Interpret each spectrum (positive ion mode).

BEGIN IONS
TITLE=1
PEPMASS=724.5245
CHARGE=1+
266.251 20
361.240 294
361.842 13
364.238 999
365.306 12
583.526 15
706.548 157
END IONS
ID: Tentative composition C41H75NO7P+. Likely class: Glycerophospholipids. This scan alone may not settle the call. Estimated probability 0.81. Retention time: 2788 s.
Peak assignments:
361.240 C25H31NO+•

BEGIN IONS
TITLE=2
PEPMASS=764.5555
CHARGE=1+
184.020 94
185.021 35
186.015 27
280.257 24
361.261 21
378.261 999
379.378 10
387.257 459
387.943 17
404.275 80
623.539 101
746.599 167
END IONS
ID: Tentative composition C44H79NO7P+. Retention time: 2793 s.
Peak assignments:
623.539 C42H71O3+
378.261 C22H36NO4+

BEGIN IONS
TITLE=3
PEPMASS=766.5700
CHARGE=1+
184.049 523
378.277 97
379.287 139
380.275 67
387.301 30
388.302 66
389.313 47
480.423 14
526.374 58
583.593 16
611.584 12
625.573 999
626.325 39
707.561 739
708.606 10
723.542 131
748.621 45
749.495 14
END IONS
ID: The ion is C44H81NO7P+. Likely class: Glycerophospholipids. This scan alone may not settle the call. Estimated probability 0.94. Retention time: 2798 s.
Peak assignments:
707.561 C42H78NO5P+•
379.287 C26H37NO+•

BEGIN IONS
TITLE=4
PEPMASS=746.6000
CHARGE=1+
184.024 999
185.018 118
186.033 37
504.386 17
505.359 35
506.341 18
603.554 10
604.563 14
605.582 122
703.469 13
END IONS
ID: Tentative composition C42H85NO7P+. This scan alone may not settle the call. Retention time: 2805 s.

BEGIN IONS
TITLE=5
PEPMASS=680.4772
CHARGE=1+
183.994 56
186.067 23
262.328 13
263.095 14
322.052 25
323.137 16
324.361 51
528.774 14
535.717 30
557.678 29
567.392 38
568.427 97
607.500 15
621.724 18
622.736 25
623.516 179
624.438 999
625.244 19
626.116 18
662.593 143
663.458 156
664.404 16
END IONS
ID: Tentative composition C42H67NO4P+. This ion alone may not settle the call. Retention time: 2821 s.

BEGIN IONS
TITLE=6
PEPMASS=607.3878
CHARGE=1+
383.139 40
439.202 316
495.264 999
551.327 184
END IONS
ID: Likely formula C38H55O4P ([M+H]+, ion C38H56O4P+). Estimated probability 0.88. Retention time: 2822 s.
Ranked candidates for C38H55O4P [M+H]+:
CC(C)(C)c1ccc(OP(=O)(Oc2ccc(C(C)(C)C)cc2C(C)(C)C)Oc2ccc(C(C)(C)C)cc2C(C)(C)C)cc1 (in silico), p=0.16
(2-tert-butylphenyl) bis(2,4-ditert-butylphenyl) phosphate, CC(C)(C)c1ccc(OP(=O)(Oc2ccccc2C(C)(C)C)Oc2ccc(C(C)(C)C)cc2C(C)(C)C)c(C(C)(C)C)c1, p=0.04
other, p=0.80
Peak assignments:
551.327 C34H48O4P+
495.264 C30H40O4P+
439.202 C26H32O4P+
383.139 C22H24O4P+

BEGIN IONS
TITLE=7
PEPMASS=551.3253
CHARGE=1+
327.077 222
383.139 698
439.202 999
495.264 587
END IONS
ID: Tentatively bis(2,4-ditert-butylphenyl) phenyl phosphate, CC(C)(C)c1ccc(OP(=O)(Oc2ccccc2)Oc2ccc(C(C)(C)C)cc2C(C)(C)C)c(C(C)(C)C)c1 or a related isomer (C34H47O4P, [M+H]+). Estimated probability 0.52. Retention time: 2830 s.
Ranked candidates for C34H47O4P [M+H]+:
bis(2,4-ditert-butylphenyl) phenyl phosphate, CC(C)(C)c1ccc(OP(=O)(Oc2ccccc2)Oc2ccc(C(C)(C)C)cc2C(C)(C)C)c(C(C)(C)C)c1, p=0.34
other, p=0.66
Peak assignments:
495.264 C30H40O4P+
439.202 C26H32O4P+
383.139 C22H24O4P+
327.077 C18H16O4P+

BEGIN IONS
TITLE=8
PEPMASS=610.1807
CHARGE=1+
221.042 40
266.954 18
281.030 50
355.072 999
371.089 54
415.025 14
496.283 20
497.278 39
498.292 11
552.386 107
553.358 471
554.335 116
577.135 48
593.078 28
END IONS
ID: Reads as siloxane background ion. This scan alone may not settle the call. Estimated probability 0.93. Retention time: 2832 s.

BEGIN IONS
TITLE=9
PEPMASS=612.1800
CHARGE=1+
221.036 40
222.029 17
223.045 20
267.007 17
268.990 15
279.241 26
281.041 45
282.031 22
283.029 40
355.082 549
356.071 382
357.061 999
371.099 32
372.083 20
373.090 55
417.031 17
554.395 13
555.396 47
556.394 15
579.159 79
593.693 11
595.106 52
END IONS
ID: Reads as siloxane background ion. This scan alone may not settle the call. Estimated probability 0.93. Retention time: 2841 s.

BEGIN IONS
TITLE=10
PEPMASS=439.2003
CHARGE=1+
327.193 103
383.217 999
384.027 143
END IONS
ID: Tentative composition C26H32O4P+. This scan alone may not settle the call. Retention time: 2844 s.

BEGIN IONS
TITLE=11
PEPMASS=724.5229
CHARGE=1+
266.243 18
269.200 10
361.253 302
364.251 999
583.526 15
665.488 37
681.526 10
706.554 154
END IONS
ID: The ion is C41H75NO7P+. Likely class: Glycerophospholipids. This scan alone may not settle the call. Estimated probability 0.97. Retention time: 2854 s.

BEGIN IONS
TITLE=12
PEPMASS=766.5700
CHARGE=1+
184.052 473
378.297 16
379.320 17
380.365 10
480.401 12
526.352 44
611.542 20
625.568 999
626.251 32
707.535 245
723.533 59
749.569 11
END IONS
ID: Tentative composition C44H81NO7P+. This scan alone may not settle the call. Estimated probability 0.80. Retention time: 2859 s.
Peak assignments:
707.535 C42H76O6P+
625.568 C39H78O3P+

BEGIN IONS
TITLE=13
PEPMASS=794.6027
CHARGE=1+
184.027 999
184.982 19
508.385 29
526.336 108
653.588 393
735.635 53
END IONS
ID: Tentative composition C46H85NO7P+. Estimated probability 0.60. Retention time: 2862 s.
Peak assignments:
184.027 C8H9O3P+•

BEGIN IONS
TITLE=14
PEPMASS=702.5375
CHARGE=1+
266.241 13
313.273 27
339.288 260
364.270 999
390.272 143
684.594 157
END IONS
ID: Tentative composition C39H77NO7P+. Retention time: 2876 s.

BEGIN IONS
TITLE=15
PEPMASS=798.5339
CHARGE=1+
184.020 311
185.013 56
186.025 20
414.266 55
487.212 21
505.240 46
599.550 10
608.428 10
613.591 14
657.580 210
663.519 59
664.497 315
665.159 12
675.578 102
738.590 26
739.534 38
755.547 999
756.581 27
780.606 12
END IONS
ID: Tentative composition C45H78NNaO7P+. This scan alone may not settle the call. Much of the strong signal is not assigned to this ion. Retention time: 2879 s.

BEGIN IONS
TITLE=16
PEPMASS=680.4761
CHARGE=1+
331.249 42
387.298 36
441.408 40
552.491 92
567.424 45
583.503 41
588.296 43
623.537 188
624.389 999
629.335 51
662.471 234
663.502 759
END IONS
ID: Tentative composition C42H67NO4P+. This ion alone may not settle the call. Much of the strong signal is not assigned to this ion. Retention time: 2880 s.

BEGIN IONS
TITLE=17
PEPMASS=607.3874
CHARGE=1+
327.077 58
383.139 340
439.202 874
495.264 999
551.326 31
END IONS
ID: Likely formula C38H55O4P ([M+H]+, ion C38H56O4P+). Likely class: Organic phosphoric acids and derivatives. Estimated probability 0.87. Retention time: 2881 s.
Ranked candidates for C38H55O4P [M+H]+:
CC(C)(C)c1ccc(OP(=O)(Oc2ccc(C(C)(C)C)cc2C(C)(C)C)Oc2ccc(C(C)(C)C)cc2C(C)(C)C)cc1 (in silico), p=0.16
(2-tert-butylphenyl) bis(2,4-ditert-butylphenyl) phosphate, CC(C)(C)c1ccc(OP(=O)(Oc2ccccc2C(C)(C)C)Oc2ccc(C(C)(C)C)cc2C(C)(C)C)c(C(C)(C)C)c1, p=0.04
other, p=0.80
Peak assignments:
495.264 C30H40O4P+
439.202 C26H32O4P+
383.139 C22H24O4P+
327.077 C18H16O4P+

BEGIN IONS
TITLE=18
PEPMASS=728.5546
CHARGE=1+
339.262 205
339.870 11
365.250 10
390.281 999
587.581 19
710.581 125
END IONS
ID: The ion is C41H79NO7P+. This scan alone may not settle the call. Retention time: 2885 s.

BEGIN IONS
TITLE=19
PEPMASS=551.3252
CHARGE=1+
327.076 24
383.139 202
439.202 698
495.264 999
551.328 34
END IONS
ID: Likely formula C34H47O4P ([M+H]+, ion C34H48O4P+). Estimated probability 0.75. Retention time: 2892 s.
Ranked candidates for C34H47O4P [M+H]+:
bis(2,4-ditert-butylphenyl) phenyl phosphate, CC(C)(C)c1ccc(OP(=O)(Oc2ccccc2)Oc2ccc(C(C)(C)C)cc2C(C)(C)C)c(C(C)(C)C)c1, p=0.14
CC(C)(C)c1ccc(OP(=O)(Oc2ccc(C(C)(C)C)cc2)Oc2ccc(C(C)(C)C)cc2C(C)(C)C)cc1 (in silico), p=0.03
other, p=0.83
Peak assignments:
551.328 precursor
495.264 C30H40O4P+
439.202 C26H32O4P+
383.139 C22H24O4P+

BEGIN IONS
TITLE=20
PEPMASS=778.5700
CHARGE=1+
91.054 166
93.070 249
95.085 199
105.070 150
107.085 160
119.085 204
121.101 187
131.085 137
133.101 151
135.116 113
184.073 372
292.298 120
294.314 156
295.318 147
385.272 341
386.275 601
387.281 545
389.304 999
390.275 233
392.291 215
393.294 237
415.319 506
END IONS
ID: Tentative composition C45H81NO7P+. Estimated probability 0.59. Retention time: 2899 s.
Peak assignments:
415.319 C27H43O3+
392.291 C20H43NO4P+
390.275 C20H41NO4P+
389.304 C25H41O3+
385.272 C25H37O3+
294.314 C20H40N+
292.298 C20H38N+
184.073 C5H15NO4P+
135.116 C10H15+
133.101 C10H13+
131.085 C10H11+
121.101 C9H13+
119.085 C9H11+
107.085 C8H11+
105.070 C8H9+
95.085 C7H11+
93.070 C7H9+
91.054 C7H7+

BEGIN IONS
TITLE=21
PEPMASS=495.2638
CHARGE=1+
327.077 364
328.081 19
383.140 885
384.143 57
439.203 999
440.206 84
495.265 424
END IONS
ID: Tentatively tris(4-tert-butylphenyl) phosphate, CC(C)(C)c1ccc(OP(=O)(Oc2ccc(C(C)(C)C)cc2)Oc2ccc(C(C)(C)C)cc2)cc1 or a related isomer (C30H39O4P, [M+H]+). Likely class: Organic phosphoric acids and derivatives. Estimated probability 0.51. Retention time: 2901 s.
Ranked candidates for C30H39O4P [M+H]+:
tris(4-tert-butylphenyl) phosphate, CC(C)(C)c1ccc(OP(=O)(Oc2ccc(C(C)(C)C)cc2)Oc2ccc(C(C)(C)C)cc2)cc1, p=0.33
Tris(tert-butylphenyl) phosphate, CC(C)(C)c1ccccc1OP(=O)(Oc1ccccc1C(C)(C)C)Oc1ccccc1C(C)(C)C, p=0.09
tris[4-(2-methylpropyl)phenyl] phosphate, CC(C)Cc1ccc(OP(=O)(Oc2ccc(CC(C)C)cc2)Oc2ccc(CC(C)C)cc2)cc1, p=0.06
other, p=0.52
Peak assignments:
495.265 precursor
439.203 C26H32O4P+
383.140 C22H24O4P+
327.077 C18H16O4P+

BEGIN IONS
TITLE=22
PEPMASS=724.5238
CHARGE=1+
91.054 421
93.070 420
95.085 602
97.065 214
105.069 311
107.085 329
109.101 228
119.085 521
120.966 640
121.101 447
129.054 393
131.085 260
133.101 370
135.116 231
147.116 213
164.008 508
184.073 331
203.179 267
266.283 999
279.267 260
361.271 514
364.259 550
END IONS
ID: Tentative composition C41H75NO7P+. Likely class: Glycerophospholipids. Estimated probability 0.86. Retention time: 2916 s.
Peak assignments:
364.259 C18H39NO4P+
361.271 C23H37O3+
279.267 C19H35O+
266.283 C18H36N+
203.179 C15H23+
184.073 C5H15NO4P+
147.116 C11H15+
135.116 C10H15+
133.101 C10H13+
131.085 C10H11+
129.054 C6H9O3+
121.101 C9H13+
119.085 C9H11+
109.101 C8H13+
107.085 C8H11+
105.069 C8H9+
97.065 C6H9O+
95.085 C7H11+
93.070 C7H9+
91.054 C7H7+

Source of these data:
Organism or sample type: Homo sapiens
Acquired on: LTQ Orbitrap Velos
Study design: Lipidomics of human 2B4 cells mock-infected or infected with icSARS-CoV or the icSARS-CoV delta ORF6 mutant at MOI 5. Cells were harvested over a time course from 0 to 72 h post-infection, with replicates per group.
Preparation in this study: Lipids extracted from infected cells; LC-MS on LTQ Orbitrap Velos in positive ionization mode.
Run details: time: 24 h post-infection; method: lipidomics, positive ionization, LTQ Orbitrap Velos; strain: 2B4; treatment: mock infection; material: cells; dose: MOI 5
Data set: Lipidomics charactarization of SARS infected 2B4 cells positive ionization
Tags: proteomics
